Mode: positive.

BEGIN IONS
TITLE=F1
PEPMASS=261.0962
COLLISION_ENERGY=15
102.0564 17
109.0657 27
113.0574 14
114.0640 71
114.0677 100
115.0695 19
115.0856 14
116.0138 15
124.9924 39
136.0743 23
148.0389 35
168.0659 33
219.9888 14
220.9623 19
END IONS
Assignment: Fragments with one fitting formula: 115.0856 C5H11N2O+, 102.0564 C4H8NO2+. No confident formula. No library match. The spectrum may be mixed. Retention 1.5 min.

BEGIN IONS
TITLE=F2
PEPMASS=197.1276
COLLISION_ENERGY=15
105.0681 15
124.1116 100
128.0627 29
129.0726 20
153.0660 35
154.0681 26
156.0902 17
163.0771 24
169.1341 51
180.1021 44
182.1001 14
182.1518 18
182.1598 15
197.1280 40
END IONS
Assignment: Tentative composition C10H17N2O2+. Retention 2.2 min.

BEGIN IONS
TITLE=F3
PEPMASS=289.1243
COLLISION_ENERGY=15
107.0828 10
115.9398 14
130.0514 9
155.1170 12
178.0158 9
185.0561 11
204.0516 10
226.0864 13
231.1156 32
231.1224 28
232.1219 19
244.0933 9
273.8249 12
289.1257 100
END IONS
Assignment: No confident formula. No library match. Retention 2.3 min.

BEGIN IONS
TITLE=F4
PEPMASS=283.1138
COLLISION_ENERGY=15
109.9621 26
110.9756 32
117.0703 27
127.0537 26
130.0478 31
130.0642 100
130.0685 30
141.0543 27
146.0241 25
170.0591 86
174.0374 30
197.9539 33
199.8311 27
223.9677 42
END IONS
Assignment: Fragments with one fitting formula: 117.0703 C9H9+. No confident formula. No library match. Retention 2.4 min.

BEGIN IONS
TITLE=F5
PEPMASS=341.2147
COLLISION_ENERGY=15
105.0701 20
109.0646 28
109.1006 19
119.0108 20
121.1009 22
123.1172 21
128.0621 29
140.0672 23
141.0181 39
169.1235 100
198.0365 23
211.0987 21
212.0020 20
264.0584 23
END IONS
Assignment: Fragments with one fitting formula: 169.1235 C10H17O2+, 123.1172 C9H15+, 105.0701 C8H9+. No confident formula. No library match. Retention 2.6 min.

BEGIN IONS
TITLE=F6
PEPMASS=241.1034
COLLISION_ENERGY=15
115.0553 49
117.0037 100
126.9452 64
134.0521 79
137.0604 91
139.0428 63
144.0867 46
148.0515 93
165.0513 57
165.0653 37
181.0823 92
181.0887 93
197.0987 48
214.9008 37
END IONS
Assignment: Mass differences fit C2H4O2 to 181.0823. No confident formula. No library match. Retention 3.2 min.

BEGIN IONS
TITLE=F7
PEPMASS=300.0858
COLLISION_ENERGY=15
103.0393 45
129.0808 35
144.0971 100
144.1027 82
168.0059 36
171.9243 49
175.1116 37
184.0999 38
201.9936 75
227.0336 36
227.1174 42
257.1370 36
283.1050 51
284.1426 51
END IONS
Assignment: Fragments with one fitting formula: 103.0393 C4H7O3+. No confident formula. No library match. Retention 3.3 min.

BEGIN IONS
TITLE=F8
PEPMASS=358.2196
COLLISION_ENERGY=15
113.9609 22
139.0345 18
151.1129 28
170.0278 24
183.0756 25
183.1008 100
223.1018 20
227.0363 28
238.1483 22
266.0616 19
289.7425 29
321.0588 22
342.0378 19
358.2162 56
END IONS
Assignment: Fragments with one fitting formula: 151.1129 C10H15O+. No confident formula. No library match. Retention 3.8 min.

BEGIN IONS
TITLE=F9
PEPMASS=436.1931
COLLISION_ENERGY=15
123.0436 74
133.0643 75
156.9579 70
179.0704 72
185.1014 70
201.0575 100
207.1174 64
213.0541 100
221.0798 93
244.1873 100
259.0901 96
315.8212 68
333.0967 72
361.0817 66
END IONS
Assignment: Ion formula C22H30NO8+; adduct and structure open. This scan alone may not settle the call. Retention 3.8 min.

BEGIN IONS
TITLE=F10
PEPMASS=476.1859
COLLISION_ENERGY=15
121.0654 8 C8H9O+
145.1048 7
242.0539 23
263.0770 6 C10H15O8+
273.0732 10 C13H14NaO5+
291.2552 6
300.1549 100
301.1553 8
301.8977 6
343.7643 5
350.9441 5
392.1278 6
442.5060 5
476.1899 16 precursor
END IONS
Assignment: Ion C22H31NNaO9+, likely [M+Na]+ of C22H31NO9; structure open. Another ion of the same compound would help confirm this. Estimated probability 0.72. Retention 3.9 min.

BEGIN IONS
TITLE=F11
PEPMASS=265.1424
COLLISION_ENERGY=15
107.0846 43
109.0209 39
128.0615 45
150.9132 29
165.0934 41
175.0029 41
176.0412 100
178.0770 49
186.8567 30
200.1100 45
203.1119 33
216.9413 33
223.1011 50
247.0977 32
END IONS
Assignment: Ion formula C15H21O4+; adduct and structure open. This scan alone may not settle the call. Some main peaks are unassigned, so the spectrum may be mixed. Retention 4.4 min.

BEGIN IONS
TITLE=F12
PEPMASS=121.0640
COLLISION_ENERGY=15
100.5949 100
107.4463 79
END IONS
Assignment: Tentative composition C8H9O+. May be an in-source fragment. Some main peaks are unassigned, so the spectrum may be mixed. Retention 4.8 min.

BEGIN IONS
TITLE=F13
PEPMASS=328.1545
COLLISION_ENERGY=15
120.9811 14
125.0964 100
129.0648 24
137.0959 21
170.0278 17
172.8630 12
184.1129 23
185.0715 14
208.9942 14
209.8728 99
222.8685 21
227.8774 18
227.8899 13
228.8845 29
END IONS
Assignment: Tentative composition C17H23NNaO4+. Another ion of the same compound would help confirm this. Some main peaks are unassigned, so the spectrum may be mixed. The spectrum may be mixed. Retention 5.6 min.

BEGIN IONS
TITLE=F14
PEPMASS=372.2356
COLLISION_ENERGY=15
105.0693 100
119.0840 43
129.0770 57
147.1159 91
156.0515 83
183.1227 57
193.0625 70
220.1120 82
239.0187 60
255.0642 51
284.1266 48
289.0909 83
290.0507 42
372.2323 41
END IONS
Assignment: Tentative composition C19H34NO6+. This scan alone may not settle the call. Some main peaks are unassigned, so the spectrum may be mixed. Retention 6.0 min.

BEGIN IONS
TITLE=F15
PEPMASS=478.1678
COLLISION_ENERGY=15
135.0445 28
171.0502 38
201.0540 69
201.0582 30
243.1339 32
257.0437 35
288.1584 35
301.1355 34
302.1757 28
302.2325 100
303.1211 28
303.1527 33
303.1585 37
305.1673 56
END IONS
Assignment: No confident formula. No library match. Retention 6.1 min.

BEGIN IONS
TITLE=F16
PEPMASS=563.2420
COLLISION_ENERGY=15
203.1779 6
253.0942 8 C9H17O8+
285.1042 6
359.0724 8 C16H16NaO8+
359.0790 19
375.0992 7
387.2087 20
388.2192 6
389.1214 51 C18H22NaO8+
389.2281 100 C21H34NaO5+
390.2281 13
390.2373 16
483.0594 8
547.3497 8
END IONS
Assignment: Ion C27H40NaO11+, likely [M+Na]+ of C27H40O11; structure open. This scan alone may not settle the call. Estimated probability 0.90. Retention 6.2 min.
Candidates for C27H40O11 [M+Na]+, with the chance of each: Tetrahydroaldosterone-3-glucuronide, CC12CCC(OC3OC(C(=O)O)C(O)C(O)C3O)CC1CCC1C2C2CC3(C(O)O2)C(C(=O)CO)CCC13 (13%); CC12CCC(O)CC1CCC1C2C(=O)CC2(C)C1CCC2(O)C(=O)COC1OC(C(=O)O)C(O)C(O)C1O (10%); none of these (77%)

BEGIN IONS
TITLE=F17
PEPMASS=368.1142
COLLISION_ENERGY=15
115.0534 60 C9H7+
123.0799 17 C8H11O+
137.0589 71 C8H9O2+
143.0483 20 C10H7O+
147.0773 14
160.0510 18
171.0449 17 C11H7O2+
174.0964 20
197.9518 15
203.0693 100 C12H11O3+
204.0727 36
216.9970 22
288.1582 36
350.2031 16
END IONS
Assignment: Tentative composition C20H18NO6+. Estimated probability 0.58. Retention 6.4 min.
Candidates for C20H17NO6 [M+H]+, with the chance of each: Cc1cc(O)c2c(C)c(CC(=O)Nc3ccc4c(c3)OCO4)c(=O)oc2c1 (10%); none of these (90%)

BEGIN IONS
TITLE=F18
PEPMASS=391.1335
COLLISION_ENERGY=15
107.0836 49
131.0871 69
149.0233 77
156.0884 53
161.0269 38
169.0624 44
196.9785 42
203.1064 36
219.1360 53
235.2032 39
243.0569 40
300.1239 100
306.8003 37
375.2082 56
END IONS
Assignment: No confident formula. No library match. Retention 6.9 min.

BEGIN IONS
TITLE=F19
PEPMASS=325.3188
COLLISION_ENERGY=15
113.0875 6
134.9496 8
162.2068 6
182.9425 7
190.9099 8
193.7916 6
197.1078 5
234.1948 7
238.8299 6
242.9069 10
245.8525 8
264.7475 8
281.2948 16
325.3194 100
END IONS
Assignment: Tentative composition C20H41N2O+. This scan alone may not settle the call. Retention 8.1 min.

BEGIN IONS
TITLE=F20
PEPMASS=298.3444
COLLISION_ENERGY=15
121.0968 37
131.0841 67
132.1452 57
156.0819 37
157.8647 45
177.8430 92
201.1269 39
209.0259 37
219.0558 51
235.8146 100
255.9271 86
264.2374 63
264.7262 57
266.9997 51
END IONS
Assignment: Tentative composition C20H44N+. This scan alone may not settle the call. Some main peaks are unassigned, so the spectrum may be mixed. Retention 8.2 min.

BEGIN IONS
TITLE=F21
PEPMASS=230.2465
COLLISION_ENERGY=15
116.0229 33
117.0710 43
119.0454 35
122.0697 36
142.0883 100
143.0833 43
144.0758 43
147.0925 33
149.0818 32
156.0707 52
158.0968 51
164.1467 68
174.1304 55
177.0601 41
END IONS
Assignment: No confident formula. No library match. The spectrum may be mixed. Retention 10.1 min.

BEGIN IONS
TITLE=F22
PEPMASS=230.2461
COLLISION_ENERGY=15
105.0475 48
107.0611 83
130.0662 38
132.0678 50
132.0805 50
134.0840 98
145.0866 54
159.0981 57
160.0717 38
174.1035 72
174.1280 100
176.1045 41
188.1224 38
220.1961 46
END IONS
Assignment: Tentative composition C14H32NO+. This scan alone may not settle the call. Some main peaks are unassigned, so the spectrum may be mixed. The spectrum may be mixed. Retention 10.6 min.

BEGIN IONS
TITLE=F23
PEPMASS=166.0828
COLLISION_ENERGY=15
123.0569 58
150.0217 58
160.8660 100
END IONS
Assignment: Tentative composition C7H13NNaO2+. Another ion of the same compound would help confirm this. Some main peaks are unassigned, so the spectrum may be mixed. Retention 14.7 min.

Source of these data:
Mass spectrometer: Waters SYNAPT G2-S
